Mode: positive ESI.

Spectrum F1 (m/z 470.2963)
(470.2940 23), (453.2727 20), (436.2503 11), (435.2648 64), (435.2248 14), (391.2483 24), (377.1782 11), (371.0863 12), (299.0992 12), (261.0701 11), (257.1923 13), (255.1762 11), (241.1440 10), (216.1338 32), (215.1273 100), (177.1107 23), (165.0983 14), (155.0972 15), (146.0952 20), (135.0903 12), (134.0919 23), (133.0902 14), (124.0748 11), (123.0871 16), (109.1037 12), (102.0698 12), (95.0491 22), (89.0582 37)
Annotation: Composition C21H44NO10+; not identified further. This scan alone may not settle the call. It comes off at 3.7 min.

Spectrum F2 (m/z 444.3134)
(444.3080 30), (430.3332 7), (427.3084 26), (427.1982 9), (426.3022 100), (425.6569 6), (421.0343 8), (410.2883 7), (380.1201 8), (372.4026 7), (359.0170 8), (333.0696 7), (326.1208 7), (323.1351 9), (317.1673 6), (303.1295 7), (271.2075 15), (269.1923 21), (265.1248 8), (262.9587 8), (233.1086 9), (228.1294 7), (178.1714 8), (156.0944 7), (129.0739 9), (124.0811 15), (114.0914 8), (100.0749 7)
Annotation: Best ion formula, uncertain: C27H42NO4+. This scan alone may not settle the call. It comes off at 3.7 min.

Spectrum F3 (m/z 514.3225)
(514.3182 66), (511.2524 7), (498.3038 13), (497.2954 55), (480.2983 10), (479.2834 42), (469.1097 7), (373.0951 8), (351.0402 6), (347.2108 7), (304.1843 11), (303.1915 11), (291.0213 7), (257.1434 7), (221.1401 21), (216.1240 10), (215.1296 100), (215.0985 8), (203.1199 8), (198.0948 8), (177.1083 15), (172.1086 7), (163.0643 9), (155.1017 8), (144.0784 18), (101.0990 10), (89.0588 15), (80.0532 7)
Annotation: Best ion formula, uncertain: C23H48NO11+. This scan alone may not settle the call. Confidence 0.89. It comes off at 3.8 min.
Assigned peaks: 514.3182 C23H48NO11+ precursor; 497.2954 C23H45O11+ (loss of NH3); 479.2834 C23H43O10+ (loss of H2O + NH3); 221.1401 C13H19NO2+•; 215.1296 C14H17NO+•; 89.0588 C4H9O2+

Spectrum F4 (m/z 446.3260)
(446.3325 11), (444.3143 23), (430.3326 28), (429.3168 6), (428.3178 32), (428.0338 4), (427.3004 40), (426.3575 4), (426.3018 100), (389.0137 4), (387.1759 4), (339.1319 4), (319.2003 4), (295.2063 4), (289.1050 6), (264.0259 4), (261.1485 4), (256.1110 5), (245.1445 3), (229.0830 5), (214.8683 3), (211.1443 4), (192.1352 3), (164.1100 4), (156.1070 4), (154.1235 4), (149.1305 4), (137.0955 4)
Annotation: Best ion formula, uncertain: C27H44NO4+. It comes off at 3.8 min.

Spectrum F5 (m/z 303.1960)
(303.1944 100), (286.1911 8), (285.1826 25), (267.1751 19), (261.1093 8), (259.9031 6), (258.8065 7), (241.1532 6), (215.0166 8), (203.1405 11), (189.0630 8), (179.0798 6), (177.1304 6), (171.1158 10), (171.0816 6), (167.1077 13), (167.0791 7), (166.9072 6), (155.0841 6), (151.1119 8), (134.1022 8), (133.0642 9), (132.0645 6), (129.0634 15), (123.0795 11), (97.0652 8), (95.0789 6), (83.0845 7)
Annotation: Best ion formula, uncertain: C19H27O3+. It comes off at 3.8 min.

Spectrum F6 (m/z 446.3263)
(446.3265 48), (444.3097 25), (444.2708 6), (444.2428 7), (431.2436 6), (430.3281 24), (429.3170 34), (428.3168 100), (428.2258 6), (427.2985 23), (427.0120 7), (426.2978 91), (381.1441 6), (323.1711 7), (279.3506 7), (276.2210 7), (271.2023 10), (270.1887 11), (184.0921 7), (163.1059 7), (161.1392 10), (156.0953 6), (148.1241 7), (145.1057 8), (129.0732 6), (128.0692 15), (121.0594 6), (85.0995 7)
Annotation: Composition C27H44NO4+; not identified further. This scan alone may not settle the call. It comes off at 3.8 min.

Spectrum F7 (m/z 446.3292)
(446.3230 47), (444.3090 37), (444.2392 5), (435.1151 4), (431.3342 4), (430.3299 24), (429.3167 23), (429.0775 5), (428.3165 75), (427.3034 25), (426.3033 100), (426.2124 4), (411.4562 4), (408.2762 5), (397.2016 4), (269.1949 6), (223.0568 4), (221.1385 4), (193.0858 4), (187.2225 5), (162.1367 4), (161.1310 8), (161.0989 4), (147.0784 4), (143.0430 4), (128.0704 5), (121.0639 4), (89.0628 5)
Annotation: Best ion formula, uncertain: C27H44NO4+. This scan alone may not settle the call. It comes off at 3.8 min.

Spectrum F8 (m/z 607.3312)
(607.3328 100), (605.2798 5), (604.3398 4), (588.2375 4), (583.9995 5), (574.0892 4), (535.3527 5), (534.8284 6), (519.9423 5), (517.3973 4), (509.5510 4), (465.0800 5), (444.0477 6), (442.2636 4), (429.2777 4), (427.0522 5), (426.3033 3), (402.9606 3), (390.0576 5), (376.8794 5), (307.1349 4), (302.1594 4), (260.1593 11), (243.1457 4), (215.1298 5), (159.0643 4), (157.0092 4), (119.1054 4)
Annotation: Best ion formula, uncertain: C29H51O13+. This scan alone may not settle the call. It comes off at 3.8 min.

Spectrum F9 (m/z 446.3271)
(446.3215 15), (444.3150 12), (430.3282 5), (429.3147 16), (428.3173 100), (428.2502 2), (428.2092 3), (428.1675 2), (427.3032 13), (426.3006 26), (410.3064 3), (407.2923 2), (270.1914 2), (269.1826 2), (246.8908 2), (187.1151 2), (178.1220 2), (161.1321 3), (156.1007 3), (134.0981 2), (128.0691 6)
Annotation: Composition C27H44NO4+; not identified further. This scan alone may not settle the call. Confidence 0.95. It comes off at 3.9 min.
Assigned peaks: 428.3173 C27H42NO3+ (loss of H2O)

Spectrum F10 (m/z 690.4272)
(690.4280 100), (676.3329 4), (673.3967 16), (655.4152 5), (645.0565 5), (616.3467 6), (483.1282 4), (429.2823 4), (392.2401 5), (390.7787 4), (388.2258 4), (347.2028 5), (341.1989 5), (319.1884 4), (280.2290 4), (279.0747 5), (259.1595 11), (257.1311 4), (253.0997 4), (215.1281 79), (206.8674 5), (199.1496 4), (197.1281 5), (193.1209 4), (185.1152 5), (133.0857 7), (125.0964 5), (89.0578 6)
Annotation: Likely formula C31H60O15 ([M+NH4]+, ion C31H64NO15+). This scan alone may not settle the call. Confidence 0.75. It comes off at 3.9 min.
Assigned peaks: 690.4280 C31H64NO15+ precursor; 673.3967 C31H61O15+ (loss of NH3); 319.1884 C19H27O4+; 257.1311 C20H17+; 253.0997 C20H13+; 215.1281 C11H19O4+; 193.1209 C12H17O2+; 133.0857 C6H13O3+; 125.0964 C8H13O+
Ranked candidates for C31H60O15 [M+NH4]+: O=C(O)CCCCCCCC(=O)OCCOCCOCCOCCOCCOCCOCCOCCOCCOCCOCCO (in silico) (14%); other (86%)

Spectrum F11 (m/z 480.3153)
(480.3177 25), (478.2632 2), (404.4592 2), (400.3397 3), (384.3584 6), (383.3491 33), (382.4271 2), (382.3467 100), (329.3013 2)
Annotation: Best ion formula, uncertain: C27H46NO4S+. Likely class: Steroids and steroid derivatives. Confidence 0.56. It comes off at 3.9 min.
Assigned peaks: 480.3177 C27H46NO4S+ precursor; 382.3467 C27H44N+ (loss of H2O4S)

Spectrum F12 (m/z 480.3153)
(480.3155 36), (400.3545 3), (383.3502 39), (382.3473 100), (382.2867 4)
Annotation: Likely formula C27H45NO4S ([M+H]+, ion C27H46NO4S+). Likely class: Steroids and steroid derivatives. Confidence 0.79. It comes off at 3.9 min.
Assigned peaks: 480.3155 C27H46NO4S+ precursor; 382.3473 C27H44N+ (loss of H2O4S)

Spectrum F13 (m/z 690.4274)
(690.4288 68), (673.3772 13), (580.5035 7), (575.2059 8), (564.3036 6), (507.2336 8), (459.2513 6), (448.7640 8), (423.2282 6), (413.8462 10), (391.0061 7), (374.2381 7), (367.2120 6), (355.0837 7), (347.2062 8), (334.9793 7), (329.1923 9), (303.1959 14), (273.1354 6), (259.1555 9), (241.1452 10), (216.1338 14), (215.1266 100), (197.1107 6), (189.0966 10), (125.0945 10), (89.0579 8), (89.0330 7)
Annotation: Likely formula C31H60O15 ([M+NH4]+, ion C31H64NO15+). This scan alone may not settle the call. Confidence 0.82. It comes off at 3.9 min.
Assigned peaks: 690.4288 C31H64NO15+ precursor; 367.2120 C20H31O6+; 347.2062 C17H31O7+; 303.1959 C19H27O3+; 215.1266 C11H19O4+
Ranked candidates for C31H60O15 [M+NH4]+: O=C(O)CCCCCCCC(=O)OCCOCCOCCOCCOCCOCCOCCOCCOCCOCCOCCO (in silico) (16%); other (84%)

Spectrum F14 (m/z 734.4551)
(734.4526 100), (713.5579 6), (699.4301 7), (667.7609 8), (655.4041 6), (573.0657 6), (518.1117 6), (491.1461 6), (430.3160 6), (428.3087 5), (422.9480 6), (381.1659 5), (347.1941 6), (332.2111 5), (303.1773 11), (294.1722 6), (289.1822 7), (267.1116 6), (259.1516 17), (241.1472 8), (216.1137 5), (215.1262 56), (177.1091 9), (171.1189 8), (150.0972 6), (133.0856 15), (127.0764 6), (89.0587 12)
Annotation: Composition C33H68NO16+; not identified further. This scan alone may not settle the call. It comes off at 4.0 min.

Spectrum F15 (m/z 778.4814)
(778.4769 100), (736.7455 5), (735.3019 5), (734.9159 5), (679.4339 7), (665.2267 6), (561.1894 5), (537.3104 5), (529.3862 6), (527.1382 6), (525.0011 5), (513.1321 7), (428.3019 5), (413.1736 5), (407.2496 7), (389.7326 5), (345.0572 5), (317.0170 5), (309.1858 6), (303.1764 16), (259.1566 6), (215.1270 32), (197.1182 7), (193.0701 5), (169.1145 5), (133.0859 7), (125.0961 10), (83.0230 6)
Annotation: Composition C35H72NO17+; not identified further. This scan alone may not settle the call. It comes off at 4.0 min.

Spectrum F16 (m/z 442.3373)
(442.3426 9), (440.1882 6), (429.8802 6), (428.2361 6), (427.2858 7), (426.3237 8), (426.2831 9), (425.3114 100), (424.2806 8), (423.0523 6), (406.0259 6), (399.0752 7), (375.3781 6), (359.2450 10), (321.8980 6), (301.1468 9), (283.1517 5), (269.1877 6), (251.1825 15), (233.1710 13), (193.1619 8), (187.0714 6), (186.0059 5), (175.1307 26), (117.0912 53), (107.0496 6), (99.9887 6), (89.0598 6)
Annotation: [M+NH4]+ of C21H44O8; a weak lead is PPG (7), CC(O)COC(C)COC(C)COC(C)COC(C)COC(C)COC(C)CO or something close to it. Confidence 0.57. It comes off at 4.0 min.
Assigned peaks: 425.3114 C21H45O8+ (loss of NH3); 117.0912 C6H13O2+; 107.0496 C7H7O+; 89.0598 C4H9O2+
Ranked candidates for C21H44O8 [M+NH4]+: PPG (7), CC(O)COC(C)COC(C)COC(C)COC(C)COC(C)COC(C)CO (41%); other (59%)

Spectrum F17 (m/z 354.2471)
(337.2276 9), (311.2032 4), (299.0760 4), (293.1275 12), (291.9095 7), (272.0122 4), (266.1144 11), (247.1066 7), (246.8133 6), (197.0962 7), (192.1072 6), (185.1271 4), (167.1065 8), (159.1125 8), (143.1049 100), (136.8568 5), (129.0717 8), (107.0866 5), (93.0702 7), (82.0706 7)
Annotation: Composition C16H36NO7+; not identified further. This scan alone may not settle the call. Some main peaks are unassigned, so the spectrum may be mixed. It comes off at 4.1 min.

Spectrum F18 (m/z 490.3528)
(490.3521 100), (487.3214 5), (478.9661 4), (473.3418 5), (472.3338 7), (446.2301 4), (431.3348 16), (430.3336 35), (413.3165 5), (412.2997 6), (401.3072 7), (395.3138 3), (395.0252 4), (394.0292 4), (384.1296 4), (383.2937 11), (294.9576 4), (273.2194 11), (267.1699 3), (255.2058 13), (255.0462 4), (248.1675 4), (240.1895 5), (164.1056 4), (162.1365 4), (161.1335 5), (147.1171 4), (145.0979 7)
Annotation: Best ion formula, uncertain: C29H48NO5+. It comes off at 4.2 min.

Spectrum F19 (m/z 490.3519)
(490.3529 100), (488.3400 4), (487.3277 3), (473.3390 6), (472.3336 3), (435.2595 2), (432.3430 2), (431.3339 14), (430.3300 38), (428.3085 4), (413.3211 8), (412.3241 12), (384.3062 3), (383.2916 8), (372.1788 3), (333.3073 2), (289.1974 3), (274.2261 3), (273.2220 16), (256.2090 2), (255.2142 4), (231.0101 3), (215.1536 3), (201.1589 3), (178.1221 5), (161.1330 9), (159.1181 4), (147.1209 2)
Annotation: Composition C29H48NO5+; not identified further. This scan alone may not settle the call. Confidence 0.94. It comes off at 4.2 min.
Assigned peaks: 490.3529 C29H48NO5+ precursor; 430.3300 C27H44NO3+ (loss of C2H4O2); 383.2916 C26H39O2+; 273.2220 C19H29O+; 178.1221 C11H16NO+; 161.1330 C12H17+

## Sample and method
Species: Homo sapiens
Acquired on: maXis impact HD
Method: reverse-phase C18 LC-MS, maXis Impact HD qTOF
Extract: 90% ethanol-water
Material: stool (fecal swab)
Dataset: American Gut Phase 1 - Metabolomics
Tags: human, stool, fecal, metabolome
Repository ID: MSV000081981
